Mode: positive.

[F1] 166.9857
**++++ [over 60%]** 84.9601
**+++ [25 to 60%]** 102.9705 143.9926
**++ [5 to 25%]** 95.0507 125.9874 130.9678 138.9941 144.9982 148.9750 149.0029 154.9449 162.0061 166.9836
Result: Reads as inorganic or metal-containing ion. (p = 0.80). tR 1.0 min.

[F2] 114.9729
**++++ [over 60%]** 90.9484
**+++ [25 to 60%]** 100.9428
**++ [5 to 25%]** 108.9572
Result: Reads as inorganic or metal-containing ion. (p = 0.80). tR 15.0 min.

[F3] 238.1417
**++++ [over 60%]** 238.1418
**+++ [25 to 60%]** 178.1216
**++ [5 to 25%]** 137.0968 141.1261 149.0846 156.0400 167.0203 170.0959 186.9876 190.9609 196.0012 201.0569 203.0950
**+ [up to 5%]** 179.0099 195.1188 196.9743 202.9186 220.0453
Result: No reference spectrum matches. Formula candidates: C13H20NO3+ (score 0.10, explains 38%). Precursor loses C2H4O2 to 178.1216. tR 5.3 min.

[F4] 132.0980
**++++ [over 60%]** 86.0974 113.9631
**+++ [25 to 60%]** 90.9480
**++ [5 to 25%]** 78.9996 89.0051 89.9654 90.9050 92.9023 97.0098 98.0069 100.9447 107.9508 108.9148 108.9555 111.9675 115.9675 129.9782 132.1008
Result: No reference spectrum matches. No formula scored well. tR 15.0 min.

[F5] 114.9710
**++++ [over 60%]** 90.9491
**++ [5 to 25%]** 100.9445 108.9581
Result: Reads as inorganic or metal-containing ion. (p = 0.80). tR 15.0 min.

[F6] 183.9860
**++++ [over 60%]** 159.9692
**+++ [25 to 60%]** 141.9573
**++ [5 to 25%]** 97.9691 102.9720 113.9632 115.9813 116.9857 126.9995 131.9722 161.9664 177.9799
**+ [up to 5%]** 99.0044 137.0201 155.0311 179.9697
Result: Reads as inorganic or metal-containing ion. (p = 0.80). tR 0.3 min.

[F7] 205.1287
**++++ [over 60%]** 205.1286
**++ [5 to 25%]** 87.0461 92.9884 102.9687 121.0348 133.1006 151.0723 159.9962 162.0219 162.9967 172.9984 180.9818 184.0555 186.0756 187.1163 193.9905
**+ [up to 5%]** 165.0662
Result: Best ion formula, uncertain: C10H18N2NaO+. Another ion of the same compound would help confirm this. tR 4.7 min.

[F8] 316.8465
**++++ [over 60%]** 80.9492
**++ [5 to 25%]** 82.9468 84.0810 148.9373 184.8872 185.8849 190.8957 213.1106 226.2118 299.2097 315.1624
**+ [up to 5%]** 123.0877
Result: Reads as inorganic or metal-containing ion. (p = 0.80). tR 13.8 min.

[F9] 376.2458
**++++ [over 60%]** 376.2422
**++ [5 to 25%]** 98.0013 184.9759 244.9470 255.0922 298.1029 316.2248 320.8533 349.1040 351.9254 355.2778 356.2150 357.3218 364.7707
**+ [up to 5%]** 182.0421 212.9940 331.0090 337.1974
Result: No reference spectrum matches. No formula scored well. Precursor loses C2H4O2 to 316.2248. tR 9.0 min.

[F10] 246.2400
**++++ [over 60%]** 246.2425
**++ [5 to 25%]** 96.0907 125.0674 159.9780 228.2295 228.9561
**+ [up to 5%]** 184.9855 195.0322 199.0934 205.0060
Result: Best ion formula, uncertain: C14H32NO2+. This scan alone may not settle the call. tR 4.8 min.

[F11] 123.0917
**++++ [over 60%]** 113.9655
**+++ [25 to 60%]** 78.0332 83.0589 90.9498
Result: Best ion formula, uncertain: C7H11N2+. tR 9.6 min.

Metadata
Instrument: maXis
Sample metadata: method: reverse phase C18, ESI positive, maXis Impact HD; run type: blank
Data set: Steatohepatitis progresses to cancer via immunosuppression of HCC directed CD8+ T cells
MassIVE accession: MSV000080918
